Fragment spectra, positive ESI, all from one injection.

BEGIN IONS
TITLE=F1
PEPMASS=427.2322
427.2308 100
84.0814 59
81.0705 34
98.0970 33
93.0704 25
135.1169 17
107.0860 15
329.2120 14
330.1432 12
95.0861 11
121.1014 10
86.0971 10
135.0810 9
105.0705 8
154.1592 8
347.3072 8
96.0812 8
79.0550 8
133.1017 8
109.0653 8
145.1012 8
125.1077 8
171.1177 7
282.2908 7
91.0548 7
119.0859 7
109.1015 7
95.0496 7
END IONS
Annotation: Low-mass fragments fit 171.1177 C13H15+, 154.1592 C10H20N+, 135.1169 C10H15+, 135.0810 C9H11O+, 125.1077 C7H13N2+, 119.0859 C9H11+, 109.1015 C8H13+, 109.0653 C7H9O+, 107.0860 C8H11+, 105.0705 C8H9+, 98.0970 C6H12N+, 96.0812 C6H10N+, 95.0861 C7H11+, 95.0496 C6H7O+, 93.0704 C7H9+, 91.0548 C7H7+, 86.0971 C5H12N+, 84.0814 C5H10N+, 81.0705 C6H9+. tR 8.3 min.

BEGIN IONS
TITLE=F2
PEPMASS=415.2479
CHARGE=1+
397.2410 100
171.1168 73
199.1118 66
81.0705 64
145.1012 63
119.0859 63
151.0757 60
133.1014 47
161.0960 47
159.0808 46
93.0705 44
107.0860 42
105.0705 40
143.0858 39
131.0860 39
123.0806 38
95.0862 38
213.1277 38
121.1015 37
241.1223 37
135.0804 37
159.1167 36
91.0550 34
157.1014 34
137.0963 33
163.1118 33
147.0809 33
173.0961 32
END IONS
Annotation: Ion C25H35O5+, likely [M+H]+ of C25H34O5; structure open. Estimated probability 0.82. tR 8.3 min.
Peak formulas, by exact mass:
81.0705 C6H9+
91.0550 C7H7+
93.0705 C7H9+
95.0862 C7H11+
105.0705 C8H9+
107.0860 C8H11+
119.0859 C9H11+
123.0806 C8H11O+
131.0860 C10H11+
135.0804 C9H11O+
137.0963 C9H13O+
143.0858 C11H11+
147.0809 C10H11O+
151.0757 C9H11O2+
157.1014 C12H13+
159.0808 C11H11O+
159.1167 C12H15+
161.0960 C11H13O+
163.1118 C11H15O+
171.1168 C13H15+
173.0961 C12H13O+
199.1118 C14H15O+
213.1277 C15H17O+
241.1223 C16H17O2+ (C9H18O3 lost)

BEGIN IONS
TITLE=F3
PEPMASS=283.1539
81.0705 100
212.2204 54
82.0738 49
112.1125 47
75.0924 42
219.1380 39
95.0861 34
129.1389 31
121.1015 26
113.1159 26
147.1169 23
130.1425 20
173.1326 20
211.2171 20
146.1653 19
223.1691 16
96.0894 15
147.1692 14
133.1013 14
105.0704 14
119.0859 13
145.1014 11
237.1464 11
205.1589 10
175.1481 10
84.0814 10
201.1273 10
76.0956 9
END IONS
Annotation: Ion C15H23O5+, likely [M+H]+ of C15H22O5; structure open. tR 8.4 min.

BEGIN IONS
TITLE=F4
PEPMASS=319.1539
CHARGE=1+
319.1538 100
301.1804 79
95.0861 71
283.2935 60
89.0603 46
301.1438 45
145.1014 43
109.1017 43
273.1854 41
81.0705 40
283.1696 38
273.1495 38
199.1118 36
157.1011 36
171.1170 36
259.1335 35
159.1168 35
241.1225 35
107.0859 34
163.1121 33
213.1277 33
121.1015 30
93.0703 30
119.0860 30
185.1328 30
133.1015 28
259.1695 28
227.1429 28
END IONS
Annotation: Ion C18H23O5+, likely [M+H]+ of C18H22O5; structure open. Estimated probability 0.72. tR 8.4 min.
Peak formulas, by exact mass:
81.0705 C6H9+
93.0703 C7H9+
95.0861 C7H11+
107.0859 C8H11+
109.1017 C8H13+
119.0860 C9H11+
157.1011 C12H13+ (C6H10O5 lost)
159.1168 C12H15+ (C6H8O5 lost)
163.1121 C11H15O+ (C7H8O4 lost)
171.1170 C13H15+ (C5H8O5 lost)
185.1328 C14H17+ (C4H6O5 lost)
199.1118 C14H15O+ (C4H8O4 lost)
213.1277 C15H17O+ (C3H6O4 lost)
227.1429 C16H19O+ (C2H4O4 lost)
241.1225 C16H17O2+ (C2H6O3 lost)
259.1335 C16H19O3+ (C2H4O2 lost)
273.1495 C17H21O3+ (CH2O2 lost)
301.1438 C18H21O4+ (H2O lost)
319.1538 precursor

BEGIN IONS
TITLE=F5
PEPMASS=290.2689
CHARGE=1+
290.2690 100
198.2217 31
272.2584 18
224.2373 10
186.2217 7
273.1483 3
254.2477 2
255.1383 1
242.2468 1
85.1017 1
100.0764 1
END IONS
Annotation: Tentatively 2-(dodecylamino)-2-(hydroxymethyl)propane-1,3-diol, CCCCCCCCCCCCNC(CO)(CO)CO or a related isomer (C16H35NO3, [M+H]+). Likely class: Organonitrogen compounds. Estimated probability 0.66. tR 8.4 min.
Peak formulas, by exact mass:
186.2217 C12H28N+ (C4H8O3 lost)
198.2217 C13H28N+ (C3H8O3 lost)
224.2373 C15H30N+ (CH6O3 lost)
254.2477 C16H32NO+ (2 H2O lost)
272.2584 C16H34NO2+ (H2O lost)
290.2690 precursor
Possible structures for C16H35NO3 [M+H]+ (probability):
2-(dodecylamino)-2-(hydroxymethyl)propane-1,3-diol, CCCCCCCCCCCCNC(CO)(CO)CO 0.66
other 0.34

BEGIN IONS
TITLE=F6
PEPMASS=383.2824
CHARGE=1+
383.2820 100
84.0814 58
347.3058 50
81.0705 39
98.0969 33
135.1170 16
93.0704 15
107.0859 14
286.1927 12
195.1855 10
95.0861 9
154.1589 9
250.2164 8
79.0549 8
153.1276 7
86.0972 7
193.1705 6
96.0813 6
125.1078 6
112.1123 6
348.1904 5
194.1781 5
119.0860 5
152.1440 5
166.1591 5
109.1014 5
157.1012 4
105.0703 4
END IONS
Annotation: Precursor loses HCl to 347.3058. Low-mass fragments fit 166.1591 C11H20N+, 157.1012 C12H13+, 153.1276 C10H17O+, 152.1440 C10H18N+, 135.1170 C10H15+, 125.1078 C7H13N2+, 119.0860 C9H11+, 112.1123 C7H14N+, 109.1014 C8H13+, 107.0859 C8H11+, 105.0703 C8H9+, 98.0969 C6H12N+, 96.0813 C6H10N+, 95.0861 C7H11+, 93.0704 C7H9+, 86.0972 C5H12N+, 84.0814 C5H10N+, 81.0705 C6H9+, 79.0549 C6H7+. tR 8.4 min.

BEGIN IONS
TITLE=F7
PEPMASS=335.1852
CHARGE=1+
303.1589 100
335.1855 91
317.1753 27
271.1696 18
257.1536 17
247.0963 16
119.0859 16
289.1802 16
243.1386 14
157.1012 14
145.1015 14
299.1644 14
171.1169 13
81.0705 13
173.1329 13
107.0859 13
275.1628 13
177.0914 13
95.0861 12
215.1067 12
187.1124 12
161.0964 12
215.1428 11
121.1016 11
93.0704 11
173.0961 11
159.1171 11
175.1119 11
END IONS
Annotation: The ion is C19H27O5+. Estimated probability 1.00. tR 8.4 min.
Peak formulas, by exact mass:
81.0705 C6H9+
93.0704 C7H9+
95.0861 C7H11+
107.0859 C8H11+
119.0859 C9H11+
157.1012 C12H13+ (C7H14O5 lost)
159.1171 C12H15+ (C7H12O5 lost)
161.0964 C11H13O+ (C8H14O4 lost)
171.1169 C13H15+ (C6H12O5 lost)
173.0961 C12H13O+ (C7H14O4 lost)
173.1329 C13H17+ (C6H10O5 lost)
175.1119 C12H15O+ (C7H12O4 lost)
177.0914 C11H13O2+ (C8H14O3 lost)
187.1124 C13H15O+ (C6H12O4 lost)
215.1067 C14H15O2+ (C5H12O3 lost)
215.1428 C15H19O+ (C4H8O4 lost)
243.1386 C16H19O2+ (C3H8O3 lost)
247.0963 C14H15O4+ (C5H12O lost)
257.1536 C17H21O2+ (C2H6O3 lost)
271.1696 C18H23O2+ (CH2O2 + H2O lost)
289.1802 C18H25O3+ (CH2O2 lost)
299.1644 C19H23O3+ (2 H2O lost)
317.1753 C19H25O4+ (H2O lost)
335.1855 precursor

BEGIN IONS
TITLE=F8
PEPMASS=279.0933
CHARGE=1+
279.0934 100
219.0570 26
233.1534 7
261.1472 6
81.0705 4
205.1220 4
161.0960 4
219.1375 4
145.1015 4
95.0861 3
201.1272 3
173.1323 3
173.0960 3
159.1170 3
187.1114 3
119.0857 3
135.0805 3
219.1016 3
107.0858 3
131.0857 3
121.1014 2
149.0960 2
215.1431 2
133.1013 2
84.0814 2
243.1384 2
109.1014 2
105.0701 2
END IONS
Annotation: The ion is C18H16OP+. tR 8.4 min.

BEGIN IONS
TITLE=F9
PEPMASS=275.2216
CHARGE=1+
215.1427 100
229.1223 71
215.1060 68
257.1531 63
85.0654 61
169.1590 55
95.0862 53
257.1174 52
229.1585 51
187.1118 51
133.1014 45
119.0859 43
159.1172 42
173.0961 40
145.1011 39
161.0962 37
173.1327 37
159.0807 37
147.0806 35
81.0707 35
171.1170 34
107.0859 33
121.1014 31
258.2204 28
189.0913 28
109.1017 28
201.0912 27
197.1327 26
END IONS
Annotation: Ion C15H31O4+, likely [M+H]+ of C15H30O4; structure open. tR 8.5 min.

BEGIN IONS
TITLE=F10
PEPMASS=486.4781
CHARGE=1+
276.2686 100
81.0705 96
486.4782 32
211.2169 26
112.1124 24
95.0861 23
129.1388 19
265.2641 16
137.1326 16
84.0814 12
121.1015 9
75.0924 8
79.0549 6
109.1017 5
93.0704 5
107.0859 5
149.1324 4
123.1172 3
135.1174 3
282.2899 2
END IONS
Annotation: Ion C32H60N3+, likely [M+H]+ of C32H59N3; structure open. Estimated probability 0.79. tR 8.5 min.
Peak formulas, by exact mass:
75.0924 C3H11N2+
79.0549 C6H7+
81.0705 C6H9+
84.0814 C5H10N+
93.0704 C7H9+
95.0861 C7H11+
107.0859 C8H11+
109.1017 C8H13+
112.1124 C7H14N+
129.1388 C7H17N2+
137.1326 C10H17+
149.1324 C11H17+
211.2169 C13H27N2+
265.2641 C17H33N2+
276.2686 C19H34N+
486.4782 precursor
Possible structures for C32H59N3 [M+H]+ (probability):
CC(C)=CCCC(C)=CCCC(C)=CCNCCCCNCCCNCC=C(C)CCC=C(C)C (in silico) 0.07
CC(C)=CCCC(C)=CCCC(C)=CCNCCCCN(CC=C(C)CCC=C(C)C)CCCN (in silico) 0.03
other 0.90

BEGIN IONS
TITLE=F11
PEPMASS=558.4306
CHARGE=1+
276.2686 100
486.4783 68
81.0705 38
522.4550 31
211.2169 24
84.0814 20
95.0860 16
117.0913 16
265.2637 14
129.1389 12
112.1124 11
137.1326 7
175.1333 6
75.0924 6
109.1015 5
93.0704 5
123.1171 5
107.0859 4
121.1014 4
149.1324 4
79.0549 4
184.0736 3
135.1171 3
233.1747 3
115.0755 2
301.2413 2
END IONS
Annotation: Precursor loses HCl to 522.4550. Low-mass fragments fit 137.1326 C10H17+, 129.1389 C7H17N2+, 117.0913 C6H13O2+, 112.1124 C7H14N+, 109.1015 C8H13+, 95.0860 C7H11+, 84.0814 C5H10N+, 81.0705 C6H9+, 75.0924 C3H11N2+. tR 8.5 min.

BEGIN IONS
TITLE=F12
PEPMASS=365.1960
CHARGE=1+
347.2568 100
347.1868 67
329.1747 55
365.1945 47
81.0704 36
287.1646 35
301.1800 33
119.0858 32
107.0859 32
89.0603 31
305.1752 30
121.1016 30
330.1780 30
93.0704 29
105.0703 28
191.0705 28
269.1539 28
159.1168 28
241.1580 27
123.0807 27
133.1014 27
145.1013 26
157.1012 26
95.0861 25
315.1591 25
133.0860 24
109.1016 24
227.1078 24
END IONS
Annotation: Ion C20H29O6+, likely [M+H]+ of C20H28O6; structure open. Estimated probability 0.98. tR 8.5 min.
Peak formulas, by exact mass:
81.0704 C6H9+
89.0603 C4H9O2+
93.0704 C7H9+
95.0861 C7H11+
105.0703 C8H9+
107.0859 C8H11+
109.1016 C8H13+
119.0858 C9H11+
123.0807 C8H11O+
157.1012 C12H13+
159.1168 C12H15+
191.0705 C11H11O3+ (C9H18O3 lost)
269.1539 C18H21O2+ (C2H8O4 lost)
287.1646 C18H23O3+ (C2H6O3 lost)
301.1800 C19H25O3+ (CH2O2 + H2O lost)
305.1752 C18H25O4+ (C2H4O2 lost)
347.1868 C20H27O5+ (H2O lost)
365.1945 precursor
Possible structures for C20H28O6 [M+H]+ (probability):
COC(=O)C1(C)CCCC2(C)C1CCC1(O)OC12CCC1=CCOC1=O 0.19
Amarolide, CC1CC(O)C(=O)C2(C)C1CC1OC(=O)CC3C(C)C(=O)C(O)C2C13C 0.08
COC(=O)C1C2C(C)(O)C3OC=CC2(O3)C2CCC3(O)CC12CC3(C)C 0.04
COC1CC2(CCC3(CCC4OC(=O)C5(C)CCCC3(C)C45)O2)C(=O)O1 0.03
other 0.66

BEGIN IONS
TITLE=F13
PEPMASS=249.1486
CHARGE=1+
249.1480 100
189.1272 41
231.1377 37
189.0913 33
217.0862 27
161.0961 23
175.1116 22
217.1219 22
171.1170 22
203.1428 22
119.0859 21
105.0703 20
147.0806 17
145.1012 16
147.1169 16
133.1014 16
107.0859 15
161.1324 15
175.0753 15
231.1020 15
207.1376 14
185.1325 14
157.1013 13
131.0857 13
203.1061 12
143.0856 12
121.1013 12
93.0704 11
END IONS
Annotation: Ion C15H21O3+, likely [M+H]+ of C15H20O3; structure open. Estimated probability 0.84. tR 8.5 min.
Peak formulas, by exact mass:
93.0704 C7H9+ (C8H12O3 lost)
105.0703 C8H9+ (C7H12O3 lost)
107.0859 C8H11+ (C7H10O3 lost)
119.0859 C9H11+ (C6H10O3 lost)
131.0857 C10H11+ (C5H10O3 lost)
143.0856 C11H11+ (C4H10O3 lost)
147.0806 C10H11O+ (C5H10O2 lost)
147.1169 C11H15+ (C4H6O3 lost)
157.1013 C12H13+ (C3H8O3 lost)
161.0961 C11H13O+ (C4H8O2 lost)
161.1324 C12H17+ (C3H4O3 lost)
171.1170 C13H15+ (C2H6O3 lost)
175.0753 C11H11O2+ (C4H10O lost)
175.1116 C12H15O+ (C3H6O2 lost)
185.1325 C14H17+ (CH2O2 + H2O lost)
189.0913 C12H13O2+ (C3H8O lost)
189.1272 C13H17O+ (C2H4O2 lost)
203.1428 C14H19O+ (CH2O2 lost)
249.1480 precursor

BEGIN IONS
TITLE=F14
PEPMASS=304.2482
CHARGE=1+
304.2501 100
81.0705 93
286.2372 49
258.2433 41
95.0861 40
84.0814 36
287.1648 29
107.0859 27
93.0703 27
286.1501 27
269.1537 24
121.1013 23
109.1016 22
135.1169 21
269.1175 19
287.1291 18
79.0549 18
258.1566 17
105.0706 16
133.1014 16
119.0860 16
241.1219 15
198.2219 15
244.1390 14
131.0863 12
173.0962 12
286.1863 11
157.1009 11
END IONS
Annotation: Ion C16H34NO4+, likely [M+H]+ of C16H33NO4; structure open. Estimated probability 0.85. tR 8.5 min.
Peak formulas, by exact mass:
79.0549 C6H7+
81.0705 C6H9+
84.0814 C5H10N+
93.0703 C7H9+
95.0861 C7H11+
105.0706 C8H9+ (C8H25NO4 lost)
107.0859 C8H11+ (C8H23NO4 lost)
109.1016 C8H13+ (C8H21NO4 lost)
119.0860 C9H11+ (C7H23NO4 lost)
131.0863 C10H11+ (C6H23NO4 lost)
135.1169 C10H15+ (C6H19NO4 lost)
157.1009 C12H13+ (C4H21NO4 lost)
198.2219 C13H28N+ (C3H6O4 lost)
258.2433 C15H32NO2+ (CH2O2 lost)
304.2501 precursor

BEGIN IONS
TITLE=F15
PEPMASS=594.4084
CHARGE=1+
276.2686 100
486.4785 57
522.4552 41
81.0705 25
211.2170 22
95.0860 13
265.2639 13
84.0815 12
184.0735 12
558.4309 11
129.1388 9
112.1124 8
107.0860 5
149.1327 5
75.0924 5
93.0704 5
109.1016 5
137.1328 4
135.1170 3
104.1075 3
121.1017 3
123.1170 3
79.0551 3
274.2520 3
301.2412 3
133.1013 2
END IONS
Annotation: Low-mass fragments fit 149.1327 C11H17+, 129.1388 C7H17N2+, 112.1124 C7H14N+, 107.0860 C8H11+, 95.0860 C7H11+, 84.0815 C5H10N+, 81.0705 C6H9+. tR 8.5 min.

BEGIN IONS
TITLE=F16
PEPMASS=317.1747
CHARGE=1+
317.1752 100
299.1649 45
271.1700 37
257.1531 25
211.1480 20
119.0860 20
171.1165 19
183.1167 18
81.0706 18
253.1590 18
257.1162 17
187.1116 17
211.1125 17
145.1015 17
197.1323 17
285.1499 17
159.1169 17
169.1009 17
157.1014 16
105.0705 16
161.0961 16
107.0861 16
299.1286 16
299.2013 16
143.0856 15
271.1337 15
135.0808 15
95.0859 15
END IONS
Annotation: Ion C19H25O4+, likely [M+H]+ of C19H24O4; structure open. Estimated probability 0.75. tR 8.6 min.
Peak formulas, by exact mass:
81.0706 C6H9+
95.0859 C7H11+
105.0705 C8H9+
107.0861 C8H11+
119.0860 C9H11+ (C10H14O4 lost)
135.0808 C9H11O+ (C10H14O3 lost)
143.0856 C11H11+ (C8H14O4 lost)
157.1014 C12H13+ (C7H12O4 lost)
159.1169 C12H15+ (C7H10O4 lost)
161.0961 C11H13O+ (C8H12O3 lost)
169.1009 C13H13+ (C6H12O4 lost)
171.1165 C13H15+ (C6H10O4 lost)
183.1167 C14H15+ (C5H10O4 lost)
187.1116 C13H15O+ (C6H10O3 lost)
197.1323 C15H17+ (C4H8O4 lost)
211.1125 C15H15O+ (C4H10O3 lost)
211.1480 C16H19+ (C3H6O4 lost)
253.1590 C18H21O+ (CH2O2 + H2O lost)
271.1337 C17H19O3+ (C2H6O lost)
271.1700 C18H23O2+ (CH2O2 lost)
285.1499 C18H21O3+ (CH4O lost)
299.1649 C19H23O3+ (H2O lost)
317.1752 precursor

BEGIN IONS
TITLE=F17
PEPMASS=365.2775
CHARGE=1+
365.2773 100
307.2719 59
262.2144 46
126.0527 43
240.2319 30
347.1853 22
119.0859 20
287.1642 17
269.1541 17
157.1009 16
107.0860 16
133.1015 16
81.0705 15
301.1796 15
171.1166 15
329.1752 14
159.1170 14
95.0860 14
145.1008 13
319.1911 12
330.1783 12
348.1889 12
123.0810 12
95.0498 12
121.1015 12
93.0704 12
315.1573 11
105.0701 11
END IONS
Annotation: Ion formula probably C19H38N2NaO3+. This scan alone may not settle the call. Estimated probability 0.88. tR 8.6 min.
Peak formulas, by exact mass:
81.0705 C6H9+
93.0704 C7H9+
95.0498 C6H7O+
95.0860 C7H11+
105.0701 C8H9+
107.0860 C8H11+
119.0859 C9H11+
123.0810 C8H11O+
126.0527 C4H9NNaO2+
157.1009 C12H13+
159.1170 C12H15+
171.1166 C13H15+ (C6H23N2NaO3 lost)
262.2144 C15H29NNaO+ (C4H9NO2 lost)
365.2773 precursor

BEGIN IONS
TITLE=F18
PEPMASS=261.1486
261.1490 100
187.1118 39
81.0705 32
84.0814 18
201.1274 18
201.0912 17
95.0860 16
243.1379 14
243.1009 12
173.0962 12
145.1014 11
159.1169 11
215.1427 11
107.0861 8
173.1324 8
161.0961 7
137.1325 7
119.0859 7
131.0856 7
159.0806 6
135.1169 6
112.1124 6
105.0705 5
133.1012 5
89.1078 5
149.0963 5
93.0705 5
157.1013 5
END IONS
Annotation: Precursor loses H2O to 243.1379, CH2O2 to 215.1427, C2H4O2 to 201.1274. Low-mass fragments fit 173.0962 C12H13O+, 159.1169 C12H15+, 159.0806 C11H11O+, 157.1013 C12H13+, 149.0963 C10H13O+, 137.1325 C10H17+, 135.1169 C10H15+, 131.0856 C10H11+, 119.0859 C9H11+, 112.1124 C7H14N+, 107.0861 C8H11+, 105.0705 C8H9+, 95.0860 C7H11+, 93.0705 C7H9+, 89.1078 C4H13N2+, 84.0814 C5H10N+, 81.0705 C6H9+. tR 8.6 min.

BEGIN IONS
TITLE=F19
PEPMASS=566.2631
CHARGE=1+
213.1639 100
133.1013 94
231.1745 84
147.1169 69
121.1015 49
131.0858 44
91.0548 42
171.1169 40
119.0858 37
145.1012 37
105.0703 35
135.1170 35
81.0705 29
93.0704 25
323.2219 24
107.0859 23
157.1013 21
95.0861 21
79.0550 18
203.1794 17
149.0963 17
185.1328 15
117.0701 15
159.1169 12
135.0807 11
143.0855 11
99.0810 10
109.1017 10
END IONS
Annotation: Tentatively the lipid SQMG 16:4 (C25H40O11S, [M+NH4]+). Estimated probability 0.56. tR 8.6 min.
Peak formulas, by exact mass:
79.0550 C6H7+
81.0705 C6H9+
91.0548 C7H7+
93.0704 C7H9+
95.0861 C7H11+
99.0810 C6H11O+
105.0703 C8H9+
107.0859 C8H11+
109.1017 C8H13+
117.0701 C9H9+
119.0858 C9H11+
131.0858 C10H11+
135.0807 C9H11O+
135.1170 C10H15+
143.0855 C11H11+
147.1169 C11H15+
149.0963 C10H13O+
157.1013 C12H13+
159.1169 C12H15+
171.1169 C13H15+
185.1328 C14H17+
203.1794 C15H23+
213.1639 C16H21+
231.1745 C16H23O+
323.2219 C19H31O4+

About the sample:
Source given for the study: environmental samples
Acquired on: Q Exactive
Preparation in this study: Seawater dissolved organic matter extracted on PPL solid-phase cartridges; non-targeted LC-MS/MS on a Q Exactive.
Sample: material: seawater dissolved organic matter, PPL extract; setting: California Current Ecosystem, summer 2019; extract: PPL solid-phase extraction
Project: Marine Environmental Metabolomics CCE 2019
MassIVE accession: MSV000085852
